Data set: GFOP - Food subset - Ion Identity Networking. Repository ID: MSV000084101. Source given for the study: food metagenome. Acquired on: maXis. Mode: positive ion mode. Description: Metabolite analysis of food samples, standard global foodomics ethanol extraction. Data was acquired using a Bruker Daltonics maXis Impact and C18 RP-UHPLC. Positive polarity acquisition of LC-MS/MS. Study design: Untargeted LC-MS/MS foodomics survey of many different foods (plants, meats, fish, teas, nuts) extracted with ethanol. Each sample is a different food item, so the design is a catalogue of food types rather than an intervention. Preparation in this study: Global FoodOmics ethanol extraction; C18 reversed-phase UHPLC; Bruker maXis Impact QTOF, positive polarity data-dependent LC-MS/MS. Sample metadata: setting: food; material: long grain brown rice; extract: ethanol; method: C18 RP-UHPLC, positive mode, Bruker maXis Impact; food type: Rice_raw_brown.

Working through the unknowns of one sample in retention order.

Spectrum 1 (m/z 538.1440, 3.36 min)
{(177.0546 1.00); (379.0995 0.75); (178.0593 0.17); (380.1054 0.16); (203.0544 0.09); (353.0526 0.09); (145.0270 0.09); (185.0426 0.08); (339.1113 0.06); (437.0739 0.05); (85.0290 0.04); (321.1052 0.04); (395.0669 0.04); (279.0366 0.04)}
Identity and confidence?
Formula candidates: C24H25N3NaO10+, score 0.39. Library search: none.

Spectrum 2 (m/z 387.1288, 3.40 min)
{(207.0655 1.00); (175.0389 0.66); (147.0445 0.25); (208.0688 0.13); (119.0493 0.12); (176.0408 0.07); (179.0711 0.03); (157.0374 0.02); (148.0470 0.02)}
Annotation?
Neutral losses: C6H12O6 to 207.0655. Likely Sinapoylhexoside, COc1cc(C=CC(=O)OC2OC(CO)C(O)C(O)C2O)cc(OC)c1O or a close isomer (C17H22O10, [M+H]+).
Structure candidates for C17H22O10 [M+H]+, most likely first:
  COc1cc(C=CC(=O)OCC2OC(O)C(O)C(O)C2O)cc(OC)c1O (0.11)
  Sinapoylhexoside, COc1cc(C=CC(=O)OC2OC(CO)C(O)C(O)C2O)cc(OC)c1O (0.10)
  other (0.79)

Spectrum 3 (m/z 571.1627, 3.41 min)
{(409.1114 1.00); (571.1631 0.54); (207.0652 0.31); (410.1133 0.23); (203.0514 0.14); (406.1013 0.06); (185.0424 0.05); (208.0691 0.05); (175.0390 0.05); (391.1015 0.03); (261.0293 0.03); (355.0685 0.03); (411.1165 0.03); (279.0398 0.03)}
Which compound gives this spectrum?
Likely Sibiricose A6, COc1cc(C=CC(=O)OC2C(O)C(CO)OC2(CO)OC2OC(CO)C(O)C(O)C2O)cc(OC)c1O or a close isomer (C23H32O15, [M+Na]+).

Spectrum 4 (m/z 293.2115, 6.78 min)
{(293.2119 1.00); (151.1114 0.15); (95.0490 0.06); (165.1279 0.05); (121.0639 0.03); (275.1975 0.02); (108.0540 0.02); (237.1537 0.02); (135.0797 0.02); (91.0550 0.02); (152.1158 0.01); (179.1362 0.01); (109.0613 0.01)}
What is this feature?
The ion is C18H29O3+. This scan alone may not settle the call.

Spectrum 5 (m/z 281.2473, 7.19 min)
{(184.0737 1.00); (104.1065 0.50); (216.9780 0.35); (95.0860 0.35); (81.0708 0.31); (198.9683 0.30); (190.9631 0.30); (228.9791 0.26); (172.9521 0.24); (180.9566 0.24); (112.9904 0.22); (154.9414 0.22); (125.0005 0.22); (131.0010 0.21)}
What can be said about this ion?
Low-mass fragments fit 95.0860 C7H11+. No confident formula. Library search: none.

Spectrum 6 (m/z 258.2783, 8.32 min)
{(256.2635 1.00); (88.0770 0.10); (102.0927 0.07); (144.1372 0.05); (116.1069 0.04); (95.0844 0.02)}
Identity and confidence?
Tentative composition C16H36NO+.

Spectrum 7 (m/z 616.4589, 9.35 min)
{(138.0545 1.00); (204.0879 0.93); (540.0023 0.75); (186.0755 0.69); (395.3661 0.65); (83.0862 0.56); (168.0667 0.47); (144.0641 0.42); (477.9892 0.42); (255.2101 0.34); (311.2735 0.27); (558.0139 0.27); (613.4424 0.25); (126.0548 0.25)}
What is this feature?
Low-mass fragments fit 126.0548 C6H8NO2+, 83.0862 C6H11+. No confident formula. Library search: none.

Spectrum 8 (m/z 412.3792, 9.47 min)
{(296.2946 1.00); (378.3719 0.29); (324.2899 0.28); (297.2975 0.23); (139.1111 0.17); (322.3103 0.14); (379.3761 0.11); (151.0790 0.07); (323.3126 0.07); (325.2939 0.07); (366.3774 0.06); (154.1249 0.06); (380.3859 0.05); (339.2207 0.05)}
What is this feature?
Formula candidates: C25H50NO3+, score 0.85. Top candidate: [M+H]+ of C25H49NO3. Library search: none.

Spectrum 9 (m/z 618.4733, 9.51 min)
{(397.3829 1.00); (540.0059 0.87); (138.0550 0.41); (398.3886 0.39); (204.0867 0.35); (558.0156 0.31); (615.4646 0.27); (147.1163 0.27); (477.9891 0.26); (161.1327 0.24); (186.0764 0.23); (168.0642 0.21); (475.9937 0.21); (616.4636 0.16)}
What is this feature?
Low-mass fragments fit 161.1327 C12H17+, 147.1163 C11H15+, 138.0550 C7H8NO2+. No confident formula. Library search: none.

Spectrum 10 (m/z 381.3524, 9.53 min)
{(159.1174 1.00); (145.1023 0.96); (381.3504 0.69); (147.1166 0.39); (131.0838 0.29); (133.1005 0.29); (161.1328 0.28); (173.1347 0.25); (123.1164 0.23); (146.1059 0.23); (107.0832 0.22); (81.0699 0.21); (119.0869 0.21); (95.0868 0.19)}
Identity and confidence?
Low-mass fragments fit 161.1328 C12H17+, 159.1174 C12H15+, 147.1166 C11H15+, 123.1164 C9H15+, 81.0699 C6H9+. No confident formula. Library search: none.

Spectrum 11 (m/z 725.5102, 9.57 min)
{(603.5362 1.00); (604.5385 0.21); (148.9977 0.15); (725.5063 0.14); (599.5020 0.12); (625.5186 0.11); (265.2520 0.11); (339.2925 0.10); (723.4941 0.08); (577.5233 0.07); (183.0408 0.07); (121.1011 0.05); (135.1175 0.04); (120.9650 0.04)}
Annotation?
C41H74O8P+; most likely C41H73O8P as [M+H]+. No structure assigned. This scan alone may not settle the call.
Structure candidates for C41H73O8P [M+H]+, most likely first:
  CCCCCC=CCC=CCCCCCCCC(=O)OCC(COP(=O)(O)OCC)OC(=O)CCCCCCCC=CCC=CCCCCC (0.30)
  CCC=CCC=CCC=CCCCCCCCCCC(=O)OC(COC(=O)CCCCCCCC=CCCCCCC)COP(=O)(O)OCC (0.07)
  other (0.63)

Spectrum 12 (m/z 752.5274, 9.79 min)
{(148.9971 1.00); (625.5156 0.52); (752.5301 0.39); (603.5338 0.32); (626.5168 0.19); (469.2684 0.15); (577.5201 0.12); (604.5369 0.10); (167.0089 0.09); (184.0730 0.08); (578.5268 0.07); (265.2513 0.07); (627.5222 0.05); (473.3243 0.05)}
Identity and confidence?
C41H77NaO8P+; most likely C41H77O8P as [M+Na]+. No structure assigned. The selected precursor is its M+1 isotope peak.

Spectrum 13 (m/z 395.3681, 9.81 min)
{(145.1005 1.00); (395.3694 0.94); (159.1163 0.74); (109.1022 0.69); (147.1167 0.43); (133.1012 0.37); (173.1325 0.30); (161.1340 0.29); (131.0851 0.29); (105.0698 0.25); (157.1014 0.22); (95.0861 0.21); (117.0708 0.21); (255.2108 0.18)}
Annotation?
Tentative composition C29H47+.
Structure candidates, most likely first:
  Ikshusterol, CCC(CCC(C)C1CCC2C3C(O)C=C4CC(O)CCC4(C)C3CCC12C)C(C)C as [M+H-2H2O]+ (0.19)
  Stigmast-4-ene-3,6-diol, CCC(CCC(C)C1CCC2C3CC(O)C4=CC(O)CCC4(C)C3CCC12C)C(C)C as [M+H-2H2O]+ (0.04)
  CCC(CCC(C)C1CCC2C3C=CC4=CC=CCC4(C)C3CCC12C)C(C)C as [M+H]+ (0.04)
  other (0.73)

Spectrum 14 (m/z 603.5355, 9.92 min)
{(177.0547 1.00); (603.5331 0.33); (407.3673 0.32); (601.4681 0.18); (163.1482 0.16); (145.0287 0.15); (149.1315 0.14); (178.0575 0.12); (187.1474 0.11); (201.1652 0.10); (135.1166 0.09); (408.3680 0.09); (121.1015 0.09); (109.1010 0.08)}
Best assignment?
Low-mass fragments fit 163.1482 C12H19+, 135.1166 C10H15+, 121.1015 C9H13+, 109.1010 C8H13+. No confident formula. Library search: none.

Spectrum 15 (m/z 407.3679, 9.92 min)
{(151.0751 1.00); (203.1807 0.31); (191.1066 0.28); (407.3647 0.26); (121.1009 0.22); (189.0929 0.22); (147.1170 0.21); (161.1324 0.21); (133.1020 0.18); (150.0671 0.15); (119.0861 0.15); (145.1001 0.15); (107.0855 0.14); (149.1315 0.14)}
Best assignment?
Low-mass fragments fit 161.1324 C12H17+, 147.1170 C11H15+, 121.1009 C9H13+, 119.0861 C9H11+, 107.0855 C8H11+. No confident formula. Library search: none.

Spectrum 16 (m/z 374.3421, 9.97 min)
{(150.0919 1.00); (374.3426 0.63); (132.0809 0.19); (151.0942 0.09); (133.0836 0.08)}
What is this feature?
Tentative composition C25H44NO+.

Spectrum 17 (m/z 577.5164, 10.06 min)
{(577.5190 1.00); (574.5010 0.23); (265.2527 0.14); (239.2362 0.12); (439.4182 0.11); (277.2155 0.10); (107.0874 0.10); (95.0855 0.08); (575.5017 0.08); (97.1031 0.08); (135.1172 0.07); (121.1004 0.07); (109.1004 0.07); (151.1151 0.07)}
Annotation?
Low-mass fragments fit 135.1172 C10H15+, 95.0855 C7H11+. No confident formula. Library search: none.

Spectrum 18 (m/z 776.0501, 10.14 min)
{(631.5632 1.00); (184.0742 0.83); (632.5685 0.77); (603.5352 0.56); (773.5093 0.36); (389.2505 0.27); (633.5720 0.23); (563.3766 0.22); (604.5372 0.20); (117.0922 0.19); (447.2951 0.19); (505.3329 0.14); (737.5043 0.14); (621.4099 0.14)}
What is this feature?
No confident formula. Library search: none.

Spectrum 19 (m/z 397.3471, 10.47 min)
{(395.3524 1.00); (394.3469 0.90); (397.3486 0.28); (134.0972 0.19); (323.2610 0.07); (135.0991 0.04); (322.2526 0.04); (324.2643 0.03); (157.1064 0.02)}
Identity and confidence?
Tentative composition C28H45O+. Another ion of the same compound would help confirm this. Much of the strong signal is not assigned to this ion.

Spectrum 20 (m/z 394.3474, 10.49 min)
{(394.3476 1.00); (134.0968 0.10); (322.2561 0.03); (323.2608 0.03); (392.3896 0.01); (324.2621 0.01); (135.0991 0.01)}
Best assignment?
[M+H]+ of C28H43N, probably DODPA, CC(C)(C)CC(C)(C)c1ccc(Nc2ccc(C(C)(C)CC(C)(C)C)cc2)cc1. Class: Benzene and substituted derivatives.
Structure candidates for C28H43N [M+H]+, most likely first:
  DODPA, CC(C)(C)CC(C)(C)c1ccc(Nc2ccc(C(C)(C)CC(C)(C)C)cc2)cc1 (0.71)
  CCCCCC(C)(C)c1ccc(Nc2ccc(C(C)(C)CCCCC)cc2)cc1 (0.12)
  CCC(C)(C)C(C)(C)c1ccc(Nc2ccc(C(C)(C)C(C)(C)CC)cc2)cc1 (0.04)
  other (0.13)

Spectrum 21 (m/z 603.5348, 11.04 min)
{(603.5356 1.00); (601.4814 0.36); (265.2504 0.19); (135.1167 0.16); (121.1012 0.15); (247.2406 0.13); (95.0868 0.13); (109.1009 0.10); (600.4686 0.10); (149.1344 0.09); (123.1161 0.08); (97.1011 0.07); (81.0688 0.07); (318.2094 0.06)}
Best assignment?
Tentative composition C39H71O4+.

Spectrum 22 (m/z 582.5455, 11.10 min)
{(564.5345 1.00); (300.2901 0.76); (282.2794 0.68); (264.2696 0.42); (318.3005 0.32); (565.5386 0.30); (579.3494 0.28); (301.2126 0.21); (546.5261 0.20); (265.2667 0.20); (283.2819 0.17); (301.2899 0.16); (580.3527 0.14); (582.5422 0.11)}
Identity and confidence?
Neutral losses: H2O to 564.5345. Formula candidates: C36H72NO4+, score 0.96. Top candidate: [M+H]+ of C36H71NO4. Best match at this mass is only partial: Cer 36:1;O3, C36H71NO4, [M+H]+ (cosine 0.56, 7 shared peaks).
